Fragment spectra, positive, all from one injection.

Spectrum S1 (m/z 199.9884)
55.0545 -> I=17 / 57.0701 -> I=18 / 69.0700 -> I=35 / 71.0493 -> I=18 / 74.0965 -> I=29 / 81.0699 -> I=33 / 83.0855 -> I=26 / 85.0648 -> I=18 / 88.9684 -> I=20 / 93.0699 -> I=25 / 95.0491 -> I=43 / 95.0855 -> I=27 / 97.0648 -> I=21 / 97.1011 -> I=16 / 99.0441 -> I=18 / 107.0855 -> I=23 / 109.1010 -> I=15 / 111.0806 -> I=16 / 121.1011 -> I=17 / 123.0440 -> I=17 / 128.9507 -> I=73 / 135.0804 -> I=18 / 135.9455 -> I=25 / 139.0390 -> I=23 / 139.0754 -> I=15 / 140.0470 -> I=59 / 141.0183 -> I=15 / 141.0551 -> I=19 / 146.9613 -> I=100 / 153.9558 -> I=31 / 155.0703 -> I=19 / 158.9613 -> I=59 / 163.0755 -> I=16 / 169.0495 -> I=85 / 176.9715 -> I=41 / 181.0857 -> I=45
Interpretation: Reads as iron adduct ion (FeC5H8N2O3+). This scan alone may not settle the call. It comes off at 0.2 min.

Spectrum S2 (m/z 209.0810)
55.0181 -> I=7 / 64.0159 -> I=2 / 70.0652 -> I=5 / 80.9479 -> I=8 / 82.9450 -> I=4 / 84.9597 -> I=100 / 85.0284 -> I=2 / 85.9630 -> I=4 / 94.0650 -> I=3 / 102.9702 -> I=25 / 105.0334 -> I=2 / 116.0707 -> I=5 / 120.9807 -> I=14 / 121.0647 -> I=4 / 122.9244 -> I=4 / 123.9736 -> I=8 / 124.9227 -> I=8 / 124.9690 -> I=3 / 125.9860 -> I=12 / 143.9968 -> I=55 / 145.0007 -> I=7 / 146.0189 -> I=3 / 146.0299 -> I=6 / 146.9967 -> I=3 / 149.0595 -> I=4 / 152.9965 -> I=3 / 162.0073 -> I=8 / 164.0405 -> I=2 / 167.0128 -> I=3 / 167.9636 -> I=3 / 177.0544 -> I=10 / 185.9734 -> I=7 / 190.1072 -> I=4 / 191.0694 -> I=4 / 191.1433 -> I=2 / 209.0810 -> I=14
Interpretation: Best ion formula, uncertain: C11H13O4+. This scan alone may not settle the call. Some main peaks are unassigned, so the spectrum may be mixed. It comes off at 0.2 min.

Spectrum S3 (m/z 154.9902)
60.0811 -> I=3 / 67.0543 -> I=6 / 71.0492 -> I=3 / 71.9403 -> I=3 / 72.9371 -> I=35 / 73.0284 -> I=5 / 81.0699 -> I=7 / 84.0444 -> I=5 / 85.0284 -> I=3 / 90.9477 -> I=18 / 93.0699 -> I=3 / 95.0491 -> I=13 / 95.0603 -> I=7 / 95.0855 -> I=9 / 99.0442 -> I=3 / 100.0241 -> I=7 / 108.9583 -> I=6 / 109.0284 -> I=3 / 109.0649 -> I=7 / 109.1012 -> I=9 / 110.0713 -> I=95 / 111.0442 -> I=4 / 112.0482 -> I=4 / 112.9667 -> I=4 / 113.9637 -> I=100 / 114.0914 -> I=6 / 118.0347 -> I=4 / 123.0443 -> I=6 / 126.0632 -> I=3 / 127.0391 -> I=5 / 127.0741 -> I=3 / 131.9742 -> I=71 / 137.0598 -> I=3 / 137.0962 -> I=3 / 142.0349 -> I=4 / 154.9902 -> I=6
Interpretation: Reads as iron adduct ion (FeC4H7N2O+). This scan alone may not settle the call. It comes off at 0.3 min.

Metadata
Acquired on: Q Exactive
Run type: pooled QC
Method: C18 positive ESI Q Exactive Plus
Title: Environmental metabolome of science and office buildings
